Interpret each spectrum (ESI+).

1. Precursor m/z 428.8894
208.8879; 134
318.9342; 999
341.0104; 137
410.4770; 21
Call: Composition C9H16Cl6O4P+; not identified further. A better scan would help confirm this. Much of the strong signal is not assigned to this ion. tR 84.4 min.

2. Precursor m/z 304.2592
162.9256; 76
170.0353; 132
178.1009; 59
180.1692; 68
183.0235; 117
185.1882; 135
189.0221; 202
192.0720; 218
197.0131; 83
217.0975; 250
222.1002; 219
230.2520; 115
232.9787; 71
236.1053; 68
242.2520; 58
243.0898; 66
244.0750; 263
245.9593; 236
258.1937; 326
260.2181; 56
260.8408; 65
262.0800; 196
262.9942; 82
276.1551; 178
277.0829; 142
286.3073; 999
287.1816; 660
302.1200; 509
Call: Tentative composition C18H35NNaO+. Another ion of the same compound would help confirm this. Much of the strong signal is not assigned to this ion. tR 84.7 min.

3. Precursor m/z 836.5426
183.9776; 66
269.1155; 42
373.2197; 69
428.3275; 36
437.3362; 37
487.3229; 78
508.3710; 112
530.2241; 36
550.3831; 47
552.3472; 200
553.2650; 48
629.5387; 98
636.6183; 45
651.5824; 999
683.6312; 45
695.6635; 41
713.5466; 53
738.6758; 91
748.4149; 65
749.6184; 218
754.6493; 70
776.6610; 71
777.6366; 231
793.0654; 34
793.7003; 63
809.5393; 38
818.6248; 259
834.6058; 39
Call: Tentatively the lipid PS 40:6 (C46H78NO10P, [M+H]+). A better scan would help confirm this. Estimated probability 0.70. tR 84.4 min.
Peaks: 373.2197 C19H33O7+

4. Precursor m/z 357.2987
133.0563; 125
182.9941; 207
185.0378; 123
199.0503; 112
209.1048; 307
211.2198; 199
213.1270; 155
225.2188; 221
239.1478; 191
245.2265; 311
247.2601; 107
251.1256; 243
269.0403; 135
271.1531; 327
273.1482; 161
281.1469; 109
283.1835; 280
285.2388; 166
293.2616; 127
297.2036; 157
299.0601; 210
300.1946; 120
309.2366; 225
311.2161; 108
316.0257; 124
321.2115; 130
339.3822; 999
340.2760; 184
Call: Composition C21H41O4+; not identified further. A better scan would help confirm this. Much of the strong signal is not assigned to this ion. tR 84.9 min.

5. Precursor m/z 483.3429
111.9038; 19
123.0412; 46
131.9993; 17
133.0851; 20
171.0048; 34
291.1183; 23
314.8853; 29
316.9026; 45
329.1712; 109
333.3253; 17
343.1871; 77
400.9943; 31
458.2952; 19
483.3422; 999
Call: Tentative composition C29H48NaO4+. Another ion of the same compound would help confirm this. Estimated probability 0.64. tR 84.2 min.
Peaks: 123.0412 C5H8NaO2+; 329.1712 C18H26NaO4+ (loss of C11H22); 343.1871 C19H28NaO4+ (loss of C10H20); 483.3422 C29H48NaO4+ (precursor)

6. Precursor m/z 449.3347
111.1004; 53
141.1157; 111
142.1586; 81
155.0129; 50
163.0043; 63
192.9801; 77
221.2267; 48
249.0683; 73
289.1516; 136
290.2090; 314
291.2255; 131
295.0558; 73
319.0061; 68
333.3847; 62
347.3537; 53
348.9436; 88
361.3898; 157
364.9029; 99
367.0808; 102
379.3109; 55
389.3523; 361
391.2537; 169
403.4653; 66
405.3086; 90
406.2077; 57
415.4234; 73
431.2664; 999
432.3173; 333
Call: Tentative composition C26H45N2O4+. A better scan would help confirm this. tR 84.8 min.

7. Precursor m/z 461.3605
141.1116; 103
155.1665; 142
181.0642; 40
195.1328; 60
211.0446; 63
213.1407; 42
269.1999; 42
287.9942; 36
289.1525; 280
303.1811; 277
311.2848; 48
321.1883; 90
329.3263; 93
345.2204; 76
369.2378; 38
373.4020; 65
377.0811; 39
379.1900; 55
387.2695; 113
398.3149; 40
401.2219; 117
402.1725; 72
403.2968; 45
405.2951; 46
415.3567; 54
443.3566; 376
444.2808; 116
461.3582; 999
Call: Losses from the precursor: CH2O2 to 415.3567. tR 85.0 min.

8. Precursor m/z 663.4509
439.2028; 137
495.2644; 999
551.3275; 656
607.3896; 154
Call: Likely Tris(2,4-di-tert-butylphenyl)phosphate, CC(C)(C)c1ccc(OP(=O)(Oc2ccc(C(C)(C)C)cc2C(C)(C)C)Oc2ccc(C(C)(C)C)cc2C(C)(C)C)c(C(C)(C)C)c1 (C42H63O4P, [M+H]+). Class: Organic phosphoric acids and derivatives. Estimated probability 0.80. tR 84.7 min.
Peaks: 439.2028 C26H32O4P+; 495.2644 C30H40O4P+ (loss of C12H24); 551.3275 C34H48O4P+ (loss of C8H16); 607.3896 C38H56O4P+ (loss of C4H8)
Ranked candidates for C42H63O4P [M+H]+: Tris(2,4-di-tert-butylphenyl)phosphate, CC(C)(C)c1ccc(OP(=O)(Oc2ccc(C(C)(C)C)cc2C(C)(C)C)Oc2ccc(C(C)(C)C)cc2C(C)(C)C)c(C(C)(C)C)c1 (0.80); tris(3,5-ditert-butylphenyl) phosphate, CC(C)(C)c1cc(OP(=O)(Oc2cc(C(C)(C)C)cc(C(C)(C)C)c2)Oc2cc(C(C)(C)C)cc(C(C)(C)C)c2)cc(C(C)(C)C)c1 (0.04); not listed (0.16)

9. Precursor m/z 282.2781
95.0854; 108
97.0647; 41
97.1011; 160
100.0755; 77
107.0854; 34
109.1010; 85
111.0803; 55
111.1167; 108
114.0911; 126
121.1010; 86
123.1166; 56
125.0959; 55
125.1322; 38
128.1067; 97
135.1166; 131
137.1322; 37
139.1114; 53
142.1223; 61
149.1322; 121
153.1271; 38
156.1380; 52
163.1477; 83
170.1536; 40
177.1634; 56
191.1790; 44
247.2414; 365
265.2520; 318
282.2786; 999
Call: Tentatively the lipid FA 18:1 amide (C18H35NO, [M+H]+). Estimated probability 0.51. tR 84.4 min.
Peaks: 95.0854 C7H11+ (loss of C11H25NO); 97.0647 C6H9O+ (loss of C12H27N); 97.1011 C7H13+ (loss of C11H23NO); 100.0755 C5H10NO+ (loss of C13H26); 107.0854 C8H11+ (loss of C10H25NO); 109.1010 C8H13+ (loss of C10H23NO); 111.0803 C7H11O+ (loss of C11H25N); 111.1167 C8H15+ (loss of C10H21NO); 114.0911 C6H12NO+ (loss of C12H24); 121.1010 C9H13+ (loss of C9H23NO); 123.1166 C9H15+ (loss of C9H21NO); 125.0959 C8H13O+ (loss of C10H23N); 125.1322 C9H17+ (loss of C9H19NO); 128.1067 C7H14NO+ (loss of C11H22); 135.1166 C10H15+ (loss of C8H21NO); 137.1322 C10H17+ (loss of C8H19NO); 139.1114 C9H15O+ (loss of C9H21N); 142.1223 C8H16NO+ (loss of C10H20); 149.1322 C11H17+ (loss of C7H19NO); 153.1271 C10H17O+ (loss of C8H19N); 156.1380 C9H18NO+ (loss of C9H18); 170.1536 C10H20NO+ (loss of C8H16); 247.2414 C18H31+ (loss of H2O + NH3); 265.2520 C18H33O+ (loss of NH3); 282.2786 C18H36NO+ (precursor)

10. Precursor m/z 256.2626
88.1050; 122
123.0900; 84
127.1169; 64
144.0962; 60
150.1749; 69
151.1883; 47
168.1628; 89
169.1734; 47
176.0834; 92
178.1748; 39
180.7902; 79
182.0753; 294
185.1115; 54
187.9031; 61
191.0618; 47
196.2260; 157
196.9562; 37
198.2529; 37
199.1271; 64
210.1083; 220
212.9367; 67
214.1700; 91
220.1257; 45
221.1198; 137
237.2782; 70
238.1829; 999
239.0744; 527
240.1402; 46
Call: Tentative composition C16H34NO+. tR 84.6 min.

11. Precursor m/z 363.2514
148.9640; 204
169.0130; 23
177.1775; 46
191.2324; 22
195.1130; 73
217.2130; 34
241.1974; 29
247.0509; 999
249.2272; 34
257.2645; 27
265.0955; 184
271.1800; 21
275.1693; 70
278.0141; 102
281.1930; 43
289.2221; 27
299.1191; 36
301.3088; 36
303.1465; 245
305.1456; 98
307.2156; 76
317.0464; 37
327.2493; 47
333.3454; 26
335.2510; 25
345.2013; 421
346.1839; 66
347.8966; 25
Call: Tentative composition C22H35O4+. A better scan would help confirm this. Much of the strong signal is not assigned to this ion. tR 84.3 min.

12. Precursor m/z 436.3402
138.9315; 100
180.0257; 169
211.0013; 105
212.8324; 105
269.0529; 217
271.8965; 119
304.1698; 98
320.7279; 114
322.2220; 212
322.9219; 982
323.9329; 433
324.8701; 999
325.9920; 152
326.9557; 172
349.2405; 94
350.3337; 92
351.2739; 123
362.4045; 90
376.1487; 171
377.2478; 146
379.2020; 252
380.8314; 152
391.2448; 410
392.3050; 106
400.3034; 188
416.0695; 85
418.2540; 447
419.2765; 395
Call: Tentative composition C26H46NO4+. Much of the strong signal is not assigned to this ion. tR 85.1 min.

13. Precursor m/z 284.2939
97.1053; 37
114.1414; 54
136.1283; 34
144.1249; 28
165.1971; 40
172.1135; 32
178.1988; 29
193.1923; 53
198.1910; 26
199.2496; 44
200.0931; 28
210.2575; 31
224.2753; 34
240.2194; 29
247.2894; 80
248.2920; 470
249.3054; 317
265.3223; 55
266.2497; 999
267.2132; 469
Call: Tentative composition C18H38NO+. tR 84.3 min.

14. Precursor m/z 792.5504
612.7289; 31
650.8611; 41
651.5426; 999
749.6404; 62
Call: Tentative composition C45H79NO8P+. tR 85.0 min.

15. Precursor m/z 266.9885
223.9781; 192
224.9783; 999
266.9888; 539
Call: Reads as inorganic or metal-containing ion. Estimated probability 0.80. tR 84.3 min.

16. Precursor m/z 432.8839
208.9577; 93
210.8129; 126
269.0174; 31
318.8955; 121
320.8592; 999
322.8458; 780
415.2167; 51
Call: Reads as inorganic or metal-containing ion. A better scan would help confirm this. Estimated probability 0.72. tR 84.6 min.

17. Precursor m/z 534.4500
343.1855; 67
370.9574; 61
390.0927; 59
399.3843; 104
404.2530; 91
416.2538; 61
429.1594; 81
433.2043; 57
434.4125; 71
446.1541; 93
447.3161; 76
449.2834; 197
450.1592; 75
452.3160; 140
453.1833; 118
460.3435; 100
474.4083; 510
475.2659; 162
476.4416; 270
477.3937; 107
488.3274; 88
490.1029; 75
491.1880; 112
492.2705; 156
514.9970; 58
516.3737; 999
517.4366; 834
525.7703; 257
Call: Tentative composition C33H60NO4+. A better scan would help confirm this. tR 85.0 min.

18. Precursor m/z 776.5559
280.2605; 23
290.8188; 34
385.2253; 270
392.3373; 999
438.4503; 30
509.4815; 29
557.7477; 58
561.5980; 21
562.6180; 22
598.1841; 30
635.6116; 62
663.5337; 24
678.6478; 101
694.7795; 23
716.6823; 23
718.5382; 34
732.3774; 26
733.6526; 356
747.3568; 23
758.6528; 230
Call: Tentative composition C45H79NO7P+. tR 84.7 min.

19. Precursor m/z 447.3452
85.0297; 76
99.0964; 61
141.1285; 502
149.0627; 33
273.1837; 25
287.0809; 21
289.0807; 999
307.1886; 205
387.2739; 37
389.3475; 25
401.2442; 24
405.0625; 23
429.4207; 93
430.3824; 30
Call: Tentative composition C28H47O4+. tR 84.7 min.

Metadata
Source: Mus musculus
Instrument: LTQ Orbitrap Velos
Treatment: wild-type West Nile virus
Extract: MPLEx chloroform/methanol, lipid phase
Strain: C57BL/6J
Method: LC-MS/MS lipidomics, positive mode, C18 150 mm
Material: brain cortex
Time: 2 days
Title: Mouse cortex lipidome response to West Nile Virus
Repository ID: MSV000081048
